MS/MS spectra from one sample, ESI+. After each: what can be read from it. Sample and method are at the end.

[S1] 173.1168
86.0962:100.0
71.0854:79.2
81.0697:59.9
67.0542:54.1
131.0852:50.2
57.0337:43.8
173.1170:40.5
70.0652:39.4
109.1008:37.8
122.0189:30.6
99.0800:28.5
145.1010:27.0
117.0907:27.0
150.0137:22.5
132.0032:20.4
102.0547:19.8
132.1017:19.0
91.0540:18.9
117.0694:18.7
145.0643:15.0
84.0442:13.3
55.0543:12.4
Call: Losses from the precursor: CH2O2 + H2O to 109.1008. By mass alone: 132.1017 C6H14NO2+, 117.0907 C6H13O2+, 109.1008 C8H13+, 102.0547 C4H8NO2+, 99.0800 C6H11O+, 81.0697 C6H9+, 71.0854 C5H11+, 67.0542 C5H7+, 57.0337 C3H5O+, 55.0543 C4H7+. tR 2.5 min.

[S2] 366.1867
70.0651:100.0 C4H8N+
110.0710:37.0 C5H8N3+
86.0963:30.8 C5H12N+
84.0807:28.4 C5H10N+
120.0806:28.0 C8H10N+
141.0654:20.8 C6H9N2O2+
84.0443:18.4 C4H6NO+
72.0807:17.1 C4H10N+
251.1501:12.7
187.0711:11.5 C7H11N2O4+ (C7H17NO4 lost)
129.1019:10.7 C6H13N2O+
60.0446:10.4 C2H6NO+
159.0761:8.5 C6H11N2O3+
136.0753:8.3 C8H10NO+
223.1547:8.1
70.0286:7.4 C3H4NO+
88.0390:7.0 C3H6NO2+
112.0866:6.7 C5H10N3+
178.1336:6.5 C10H16N3+ (C4H12O8 lost)
115.0862:6.2 C5H11N2O+
116.0703:5.4 C5H10NO2+
237.1336:5.4 C10H21O6+ (C4H7N3O2 lost)
Call: Best ion formula, uncertain: C14H28N3O8+. This ion alone may not settle the call. (p = 0.78). tR 0.8 min.

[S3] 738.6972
292.2992:100.0 C20H38N+
361.2726:29.0 C23H37O3+
59.0493:25.9 C3H7O+
184.0730:24.2 C9H12O4+•
67.0542:23.2 C5H7+
82.0649:23.1 C5H8N+
81.0697:22.0 C6H9+
60.0446:18.8 C2H6NO+
310.3097:18.3 C20H40NO+
95.0853:17.1 C7H11+
79.0541:17.1 C6H7+
55.0545:15.5 C4H7+
91.0541:14.9 C7H7+
280.2999:14.0 C19H38N+
93.0697:13.4 C7H9+
69.0698:11.6 C5H9+
57.0701:10.8 C4H9+
86.0962:10.7 C5H12N+
378.2771:10.3
186.0779:9.3
83.0853:8.6 C6H11+
107.0853:8.6 C8H11+
Call: Tentatively the lipid Cer 46:1;O4 (C46H91NO5, [M+H]+). (p = 0.51). tR 3.6 min.

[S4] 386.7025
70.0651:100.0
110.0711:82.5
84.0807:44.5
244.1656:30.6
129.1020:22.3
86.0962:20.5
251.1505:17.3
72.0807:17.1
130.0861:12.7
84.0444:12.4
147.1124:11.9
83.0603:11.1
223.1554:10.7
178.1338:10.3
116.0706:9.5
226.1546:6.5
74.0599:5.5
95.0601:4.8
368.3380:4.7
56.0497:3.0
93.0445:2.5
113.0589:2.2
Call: By mass alone: 147.1124 C6H15N2O2+, 130.0861 C6H12NO2+, 129.1020 C6H13N2O+, 116.0706 C5H10NO2+, 110.0711 C5H8N3+, 86.0962 C5H12N+, 84.0807 C5H10N+, 84.0444 C4H6NO+, 83.0603 C4H7N2+, 74.0599 C3H8NO+, 72.0807 C4H10N+, 70.0651 C4H8N+. Possible markers: 110.0711 (histidine immonium), 86.0962 (leucine or isoleucine immonium), 84.0807 (lysine or pipecolate immonium). tR 2.0 min.

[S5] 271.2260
81.0697:100.0 C6H9+ (C10H22O3 lost)
95.0853:96.6 C7H11+ (C9H20O3 lost)
69.0698:85.8 C5H9+
67.0542:67.7 C5H7+
55.0545:67.3 C4H7+
83.0853:63.0 C6H11+ (C10H20O3 lost)
109.1010:54.5 C8H13+ (C8H18O3 lost)
93.0697:52.7 C7H9+ (C9H22O3 lost)
97.1010:50.1 C7H13+ (C9H18O3 lost)
217.1945:49.8 C16H25+ (3 H2O lost)
107.0853:46.7 C8H11+ (C8H20O3 lost)
105.0696:42.1 C8H9+ (C8H22O3 lost)
235.2051:40.6 C16H27O+ (2 H2O lost)
91.0540:38.0 C7H7+ (C9H24O3 lost)
121.1010:37.8 C9H13+ (C7H18O3 lost)
79.0541:37.8 C6H7+ (C10H24O3 lost)
57.0700:35.4 C4H9+
119.0852:35.1 C9H11+ (C7H20O3 lost)
133.1010:32.9 C10H13+ (C6H18O3 lost)
147.1167:30.7 C11H15+ (C5H16O3 lost)
135.1164:30.7 C10H15+ (C6H16O3 lost)
161.1320:26.2
Call: Ion formula C16H31O3+; adduct and structure open. Class: Fatty Acyls. (p = 1.00). tR 2.7 min.

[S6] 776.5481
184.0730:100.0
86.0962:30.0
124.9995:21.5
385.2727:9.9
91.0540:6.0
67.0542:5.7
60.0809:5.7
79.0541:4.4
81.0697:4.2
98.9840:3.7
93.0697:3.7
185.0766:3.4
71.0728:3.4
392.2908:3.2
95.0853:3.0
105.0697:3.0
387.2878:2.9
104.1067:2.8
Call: By mass alone: 91.0540 C7H7+, 86.0962 C5H12N+, 67.0542 C5H7+, 60.0809 C3H10N+. tR 3.5 min.

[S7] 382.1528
182.0491:100.0 C6H8N5S+
250.1115:68.4 C11H16N5S+ (C5H8O4 lost)
382.1531:61.4 precursor
194.0491:26.0 C7H8N5S+ (C9H16O4 lost)
69.0698:9.3 C5H9+
364.2938:8.1
134.0458:6.4 C5H4N5+
72.0807:5.4 C4H10N+
67.0543:5.3 C5H7+
83.0854:4.7 C6H11+
81.0697:4.7 C6H9+
85.0282:4.6 C4H5O2+
55.0545:4.2 C4H7+
165.0226:3.6
95.0853:3.5
70.0650:3.4
105.0697:3.0
93.0697:2.9
346.2434:2.7
79.0542:2.6
57.0337:2.4
119.0853:2.1
Call: [M+H]+ of C16H23N5O4S, probably CSc1nc(NCC=C(C)C)c2ncn(C3OC(CO)C(O)C3O)c2n1. Class: Purine nucleosides. (p = 0.76). tR 2.6 min.
Chance of each structure for C16H23N5O4S [M+H]+: CSc1nc(NCC=C(C)C)c2ncn(C3OC(CO)C(O)C3O)c2n1: 0.76 | not listed: 0.24

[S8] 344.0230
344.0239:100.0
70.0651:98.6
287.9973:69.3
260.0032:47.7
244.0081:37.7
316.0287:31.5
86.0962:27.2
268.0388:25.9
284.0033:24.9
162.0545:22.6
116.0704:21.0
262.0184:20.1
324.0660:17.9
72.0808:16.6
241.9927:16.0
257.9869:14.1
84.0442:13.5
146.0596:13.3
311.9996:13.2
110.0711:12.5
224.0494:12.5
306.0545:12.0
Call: Losses from the precursor: CO to 316.0287, C2H4O2 to 284.0033. Formula candidates: C12H15BrN3O4+ 0.70. The first would be C12H14BrN3O4 as [M+H]+. If C12H15BrN3O4+: peaks explained: 316.0287 C11H15BrN3O3+, 287.9973 C9H11BrN3O3+, 262.0184 C8H13BrN3O2+, 260.0032 C8H11BrN3O2+, 257.9869 C8H9BrN3O2+, 244.0081 C8H11BrN3O+, 241.9927 C8H9BrN3O+, 162.0545 C9H8NO2+, 146.0596 C9H8NO+, 116.0704 C5H10NO2+, 110.0711 C5H8N3+, 86.0962 C5H12N+, 84.0442 C4H6NO+, 72.0808 C4H10N+, 70.0651 C4H8N+. tR 1.2 min.

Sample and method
Species: Mus musculus
Instrument: Q Exactive
Sample metadata: time: 89 days; stomach position: right; health: Chagas disease (infected); material: stomach tissue; method: C8 reverse phase, positive ESI, Q Exactive Plus, ddMS2
Data set: Mice GIMap Stomach Positive
